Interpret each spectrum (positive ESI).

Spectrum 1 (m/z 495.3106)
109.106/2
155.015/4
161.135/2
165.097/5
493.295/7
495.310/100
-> Composition C24H48O8P+; not identified further. This scan alone may not settle the call. Elutes at 7.3 min.

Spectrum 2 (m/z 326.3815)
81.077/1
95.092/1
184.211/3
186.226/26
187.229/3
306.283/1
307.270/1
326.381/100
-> Composition C22H48N+; not identified further. This scan alone may not settle the call. Elutes at 7.3 min.

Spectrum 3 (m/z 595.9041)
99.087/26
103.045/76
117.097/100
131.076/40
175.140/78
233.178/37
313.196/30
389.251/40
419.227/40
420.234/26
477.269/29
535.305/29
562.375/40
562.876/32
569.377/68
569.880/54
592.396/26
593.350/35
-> Formula: undetermined. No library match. Elutes at 7.5 min.

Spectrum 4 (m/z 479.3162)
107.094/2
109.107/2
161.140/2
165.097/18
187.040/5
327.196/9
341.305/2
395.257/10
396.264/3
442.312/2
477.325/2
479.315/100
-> C29H44NaO4+; most likely C29H44O4 as [M+Na]+. No structure assigned. (p = 0.76). Elutes at 7.5 min.
Annotated peaks: m/z 187.040 C11H7O3+; m/z 341.305 C21H41O3+ loss of C8H3NaO; m/z 479.315 precursor
Structure candidates for C29H44O4 [M+Na]+, most likely first: CC(C)=CC(O)C(O)C(C)=CCCC(C)=CCCC1(C)CCc2c(C)c(O)c(C)c(C)c2O1 (in silico) (0.08); CC(=CCCC(C)=CCCC1(C)CCc2c(C)c(O)c(C)c(C)c2O1)CCC=C(CO)CO (0.04); something else (0.88)

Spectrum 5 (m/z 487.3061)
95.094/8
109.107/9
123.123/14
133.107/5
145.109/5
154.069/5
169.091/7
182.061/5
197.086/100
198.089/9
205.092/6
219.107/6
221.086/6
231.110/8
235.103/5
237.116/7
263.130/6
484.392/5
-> Best ion formula, uncertain: C29H43O6+. Much of the strong signal is not assigned to this ion. Elutes at 7.9 min.

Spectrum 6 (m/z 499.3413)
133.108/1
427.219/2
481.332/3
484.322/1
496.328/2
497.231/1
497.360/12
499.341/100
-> Best ion formula, uncertain: C29H48NaO5+. This scan alone may not settle the call. Elutes at 8.1 min.

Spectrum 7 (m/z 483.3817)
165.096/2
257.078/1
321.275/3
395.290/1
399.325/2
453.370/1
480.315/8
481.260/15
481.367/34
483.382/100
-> Best ion formula, uncertain: C30H52NaO3+. This scan alone may not settle the call. Elutes at 8.1 min.

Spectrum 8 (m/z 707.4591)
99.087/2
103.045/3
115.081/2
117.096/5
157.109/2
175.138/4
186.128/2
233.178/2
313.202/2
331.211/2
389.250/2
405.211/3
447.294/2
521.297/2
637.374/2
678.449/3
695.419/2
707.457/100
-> Best ion formula, uncertain: C34H68NaO13+. This scan alone may not settle the call. Elutes at 8.1 min.

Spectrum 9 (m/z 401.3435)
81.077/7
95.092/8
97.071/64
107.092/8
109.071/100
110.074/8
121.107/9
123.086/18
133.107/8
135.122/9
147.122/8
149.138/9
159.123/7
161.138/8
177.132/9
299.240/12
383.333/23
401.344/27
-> C27H45O2+; most likely C27H44O2 as [M+H]+. No structure assigned. Much of the strong signal is not assigned to this ion. Elutes at 8.1 min.

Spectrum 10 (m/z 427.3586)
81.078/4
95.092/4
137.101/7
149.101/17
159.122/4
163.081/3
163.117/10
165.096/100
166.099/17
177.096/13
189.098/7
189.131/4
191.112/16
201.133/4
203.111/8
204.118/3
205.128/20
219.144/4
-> Best ion formula, uncertain: C29H47O2+. This scan alone may not settle the call. Much of the strong signal is not assigned to this ion. Elutes at 8.2 min.

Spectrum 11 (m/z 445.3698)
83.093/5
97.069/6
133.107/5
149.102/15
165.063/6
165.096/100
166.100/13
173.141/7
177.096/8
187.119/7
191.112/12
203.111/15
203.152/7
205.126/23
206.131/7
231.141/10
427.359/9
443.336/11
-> Composition C29H49O3+; not identified further. This scan alone may not settle the call. Much of the strong signal is not assigned to this ion. Elutes at 8.2 min.

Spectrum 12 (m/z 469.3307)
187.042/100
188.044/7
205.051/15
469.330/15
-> Best ion formula, uncertain: C28H46NaO4+. Another ion of the same compound would help confirm this. Much of the strong signal is not assigned to this ion. Elutes at 8.3 min.

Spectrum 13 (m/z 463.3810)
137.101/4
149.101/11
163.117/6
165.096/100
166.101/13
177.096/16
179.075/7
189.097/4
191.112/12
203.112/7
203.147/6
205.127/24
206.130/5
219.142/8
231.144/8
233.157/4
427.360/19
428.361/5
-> Best ion formula, uncertain: C29H51O4+. Another ion of the same compound would help confirm this. Much of the strong signal is not assigned to this ion. Elutes at 8.3 min.

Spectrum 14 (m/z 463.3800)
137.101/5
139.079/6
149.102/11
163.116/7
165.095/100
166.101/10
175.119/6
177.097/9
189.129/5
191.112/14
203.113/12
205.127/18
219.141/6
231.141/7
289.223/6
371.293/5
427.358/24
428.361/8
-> Best ion formula, uncertain: C29H51O4+. Another ion of the same compound would help confirm this. Much of the strong signal is not assigned to this ion. Elutes at 8.4 min.

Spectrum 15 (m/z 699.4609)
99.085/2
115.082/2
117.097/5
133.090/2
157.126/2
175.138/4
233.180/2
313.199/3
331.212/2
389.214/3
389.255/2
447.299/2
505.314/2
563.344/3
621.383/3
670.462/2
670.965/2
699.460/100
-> Formula: undetermined. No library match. Elutes at 8.6 min.

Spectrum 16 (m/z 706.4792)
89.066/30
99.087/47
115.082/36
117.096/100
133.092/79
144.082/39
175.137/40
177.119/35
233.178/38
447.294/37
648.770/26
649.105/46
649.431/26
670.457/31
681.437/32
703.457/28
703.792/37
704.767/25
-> Mass differences fit 2 H2O to 670.457. Low-mass fragments fit 144.082 C10H10N+. Formula: undetermined. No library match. Elutes at 9.0 min.

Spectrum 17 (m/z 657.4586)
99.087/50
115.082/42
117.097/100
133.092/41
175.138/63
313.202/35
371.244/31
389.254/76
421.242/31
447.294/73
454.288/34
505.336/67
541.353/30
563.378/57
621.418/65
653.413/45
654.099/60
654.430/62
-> Best ion formula, uncertain: C34H66NaO10+. This spectrum alone may not be enough to confirm it. Much of the strong signal is not assigned to this ion. Elutes at 9.6 min.

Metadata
Organism: Mus musculus
Mass spectrometer: impact
Preparation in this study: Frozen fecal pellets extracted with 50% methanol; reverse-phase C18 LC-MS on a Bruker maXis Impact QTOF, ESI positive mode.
Treatment: Trypanosoma cruzi infection (CL+Luc)
Material: feces
Extract: 50% methanol
Infection phase: post
Method: LC-MS C18 positive ESI, maXis Impact
Latitude and longitude as deposited: 32.84 N, 117.26 W
Time: day 7 post-infection
Health: Chagas disease (infected)
Accession: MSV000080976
